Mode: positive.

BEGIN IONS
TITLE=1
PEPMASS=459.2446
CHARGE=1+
100.039 22 C4H6NO2+
116.071 2
146.117 50 C7H16NO2+
147.121 2
169.097 6 C8H13N2O2+
185.165 4
187.071 3
187.108 44 C8H15N2O3+
187.144 2
197.092 2
201.123 2
213.160 4 C11H21N2O2+
215.066 99 C8H11N2O5+
215.103 4
215.139 2
216.070 5
229.155 5 C11H21N2O3+
231.112 2
245.186 17 C12H25N2O3+
247.165 7 C11H23N2O4+
268.129 18 C12H18N3O4+
286.140 100 C12H20N3O5+
287.143 7
296.124 2
314.134 29 C13H20N3O6+
315.138 3
381.212 2
441.234 2
END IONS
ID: Ion formula probably C20H35N4O8+. Confidence 0.51. Eluted at 3.5 min.

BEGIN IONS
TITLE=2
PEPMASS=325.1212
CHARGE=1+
103.054 2
104.053 24 C4H10NS+
120.081 100 C8H10N+
121.084 5
131.049 2
149.060 2
160.043 2
166.086 73 C9H12NO2+
167.089 4
231.113 1
249.123 1
277.118 2
285.109 1
297.127 1
307.111 8 C15H19N2O3S+ (H2O lost)
325.117 3
END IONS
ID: [M+H]+ of C15H20N2O4S; probably N-formylmethionylphenylalanine, CSCCC(NC=O)C(=O)NC(Cc1ccccc1)C(=O)O or a near isomer. Class: Carboxylic acids and derivatives. Confidence 0.75. Eluted at 3.4 min.
Possible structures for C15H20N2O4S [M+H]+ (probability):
  N-formylmethionylphenylalanine, CSCCC(NC=O)C(=O)NC(Cc1ccccc1)C(=O)O, p=0.75
  not listed, p=0.25

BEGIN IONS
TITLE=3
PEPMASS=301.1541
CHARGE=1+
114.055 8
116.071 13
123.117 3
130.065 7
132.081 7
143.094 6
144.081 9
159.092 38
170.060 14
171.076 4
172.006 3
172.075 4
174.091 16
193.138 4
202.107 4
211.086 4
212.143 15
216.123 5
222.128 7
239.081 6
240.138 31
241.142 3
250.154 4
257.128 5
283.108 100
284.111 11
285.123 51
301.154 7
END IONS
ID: By mass alone: 159.092 C10H11N2+, 144.081 C10H10N+, 132.081 C9H10N+, 130.065 C9H8N+, 116.071 C5H10NO2+, 114.055 C5H8NO2+. Eluted at 2.3 min.

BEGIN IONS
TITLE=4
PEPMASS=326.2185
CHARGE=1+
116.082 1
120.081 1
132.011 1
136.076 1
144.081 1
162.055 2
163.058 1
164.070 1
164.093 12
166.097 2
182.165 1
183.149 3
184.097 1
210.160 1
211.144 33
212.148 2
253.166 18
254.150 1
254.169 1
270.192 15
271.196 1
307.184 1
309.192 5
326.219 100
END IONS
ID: Precursor loses NH3 to 309.192. Tentative formulas, best first: C15H28N5O3+ 0.88. The first would be C15H27N5O3 as [M+H]+. Assuming C15H28N5O3+: assigned ions: 309.192 C15H25N4O3+, 270.192 C12H24N5O2+, 254.150 C12H20N3O3+, 253.166 C12H21N4O2+, 211.144 C11H19N2O2+, 210.160 C11H20N3O+, 183.149 C10H19N2O+, 182.165 C10H20N3+, 164.093 C7H10N5+, 162.055 C9H8NO2+. Eluted at 2.1 min.

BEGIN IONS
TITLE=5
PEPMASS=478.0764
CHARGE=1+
110.071 3
129.102 4
134.027 16 C4H8NO2S+
136.076 3
160.042 3
172.043 24
178.074 12 C6H13ClN3O+
182.027 3
194.027 8
211.053 53
220.043 7
232.042 5
239.048 5
243.026 32
249.069 16
250.053 3
263.139 7 C14H19N2O3+
267.080 100
268.083 8
281.041 7
287.015 8
289.031 51
290.034 4
299.052 15
325.031 9 C16H10ClN4S+
327.045 8
342.111 3
345.057 6 C16H14ClN4OS+
END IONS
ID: Ion formula probably C20H21ClN5O3S2+. Confidence 0.55. Eluted at 2.3 min.

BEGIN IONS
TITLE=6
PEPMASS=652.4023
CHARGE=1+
115.086 10 C5H11N2O+
133.086 2
183.149 12 C10H19N2O+
211.144 12 C11H19N2O2+
212.103 2
214.118 2
229.155 100 C11H21N2O3+
230.158 6
268.165 2
282.181 6 C14H24N3O3+
283.175 3
311.171 9
325.187 10
396.260 18
397.265 1
424.255 12 C20H34N5O5+
425.259 1
439.291 9 C22H39N4O5+
440.293 1
END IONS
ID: Ion formula probably C31H54N7O8+. Confidence 0.55. Eluted at 3.6 min.

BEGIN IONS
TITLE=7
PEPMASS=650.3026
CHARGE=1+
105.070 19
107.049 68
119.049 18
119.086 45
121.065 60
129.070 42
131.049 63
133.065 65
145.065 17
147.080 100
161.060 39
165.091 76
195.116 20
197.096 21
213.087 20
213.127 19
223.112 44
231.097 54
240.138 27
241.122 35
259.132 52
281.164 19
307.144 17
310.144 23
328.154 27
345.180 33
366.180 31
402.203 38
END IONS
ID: By mass alone: 129.070 C10H9+, 119.086 C9H11+, 105.070 C8H9+. Eluted at 3.5 min.

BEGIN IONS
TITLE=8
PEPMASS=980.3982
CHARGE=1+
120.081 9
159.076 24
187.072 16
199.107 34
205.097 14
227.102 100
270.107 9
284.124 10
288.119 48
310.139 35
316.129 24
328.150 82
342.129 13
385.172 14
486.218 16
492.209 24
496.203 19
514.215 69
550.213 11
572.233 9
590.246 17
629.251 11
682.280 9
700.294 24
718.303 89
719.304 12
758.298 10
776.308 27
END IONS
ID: By mass alone: 159.076 C6H11N2O3+, 120.081 C8H10N+. Eluted at 3.3 min.

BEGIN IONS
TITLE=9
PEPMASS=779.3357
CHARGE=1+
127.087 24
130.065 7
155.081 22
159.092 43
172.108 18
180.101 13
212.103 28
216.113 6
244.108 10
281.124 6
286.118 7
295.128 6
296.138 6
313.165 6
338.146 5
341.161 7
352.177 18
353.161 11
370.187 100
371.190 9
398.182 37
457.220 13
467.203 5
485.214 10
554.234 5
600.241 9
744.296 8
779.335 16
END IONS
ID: By mass alone: 172.108 C7H14N3O2+, 159.092 C10H11N2+, 130.065 C9H8N+. Eluted at 3.8 min.

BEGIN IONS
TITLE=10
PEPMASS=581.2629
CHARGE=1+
101.060 2
102.055 57 C4H8NO2+
104.053 26 C4H10NS+
109.065 2
111.080 3
113.060 3
115.075 2
120.081 8 C8H10N+
123.080 3
130.050 15 C5H8NO3+
132.047 3
137.096 2
139.112 2
160.043 48 C6H10NO2S+
161.045 2
180.102 41 C10H14NO2+
181.105 3
197.128 4 C10H17N2O2+
241.082 8 C10H13N2O5+
261.090 19
271.075 12
289.085 100
290.088 5
293.186 11 C16H25N2O3+
313.885 2
356.163 6
374.174 6
510.975 2
END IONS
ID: Ion C27H41N4O8S+, likely [M+H]+ of C27H40N4O8S; structure open. Class: Carboxylic acids and derivatives. A better scan would help confirm this. Confidence 0.82. Eluted at 4.9 min.
Possible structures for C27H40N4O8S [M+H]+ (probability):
  CCC(C)C1N=C(O)C(Cc2ccccc2)N=C(O)C(C(CS(=O)(=O)O)C(C)=O)N=C(O)C(C(C)CC)N=C1O, p=0.24
  not listed, p=0.76

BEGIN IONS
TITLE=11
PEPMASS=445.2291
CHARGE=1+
100.039 24 C4H6NO2+
102.055 3
120.081 2
128.107 2
129.102 2
132.102 7 C6H14NO2+
152.071 2
169.097 5 C8H13N2O2+
173.120 2
185.128 2
187.071 3
187.108 58 C8H15N2O3+
188.111 3
215.066 98 C8H11N2O5+
215.102 8 C9H15N2O4+
216.070 4
226.119 2
231.170 27 C11H23N2O3+
241.191 3
268.129 20 C12H18N3O4+
286.140 100 C12H20N3O5+
287.143 6
296.124 2
314.135 27 C13H20N3O6+
315.138 2
358.061 2
382.140 2
427.218 2
END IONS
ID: Ion C19H33N4O8+, likely [M+H]+ of C19H32N4O8; structure open. Confidence 0.74. Eluted at 2.8 min.

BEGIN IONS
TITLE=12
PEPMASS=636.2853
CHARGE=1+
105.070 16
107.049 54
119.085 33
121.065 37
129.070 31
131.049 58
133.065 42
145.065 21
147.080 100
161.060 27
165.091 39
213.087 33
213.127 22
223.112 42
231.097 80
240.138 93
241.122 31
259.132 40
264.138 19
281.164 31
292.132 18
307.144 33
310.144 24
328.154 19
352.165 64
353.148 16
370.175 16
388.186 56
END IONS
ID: By mass alone: 129.070 C10H9+, 121.065 C8H9O+, 119.085 C9H11+, 105.070 C8H9+. Eluted at 3.3 min.

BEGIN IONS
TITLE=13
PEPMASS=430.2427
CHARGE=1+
102.091 2
115.039 3
116.071 1
123.117 17 C9H15+
133.049 1
159.065 7 C7H11O4+ from *CCOC(=O)CCC(=O)OC
170.060 2
176.092 5 C7H14NO4+
216.123 100 C10H18NO4+
217.126 5
242.138 2
283.128 1
285.086 1
298.201 2
430.243 28 precursor
END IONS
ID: [M+H]+ of C21H35NO8, probably COC(=O)CCC(=O)OCCN1C(C)(C)CC(OC(=O)CCC(=O)OC)CC1(C)C. Class: Carboxylic acids and derivatives. Confidence 0.77. Eluted at 3.0 min.
Possible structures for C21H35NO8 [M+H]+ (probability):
  COC(=O)CCC(=O)OCCN1C(C)(C)CC(OC(=O)CCC(=O)OC)CC1(C)C, p=0.77
  not listed, p=0.23

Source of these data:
Source: Streptomyces sp.
Acquired on: Q Exactive
Study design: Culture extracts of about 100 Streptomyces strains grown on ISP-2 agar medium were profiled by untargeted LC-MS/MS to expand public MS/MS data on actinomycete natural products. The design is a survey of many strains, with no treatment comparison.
Medium: ISP-2 agar
Method: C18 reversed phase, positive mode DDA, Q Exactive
Time: 14 days
Extract: methanol
Material: culture extract
Title: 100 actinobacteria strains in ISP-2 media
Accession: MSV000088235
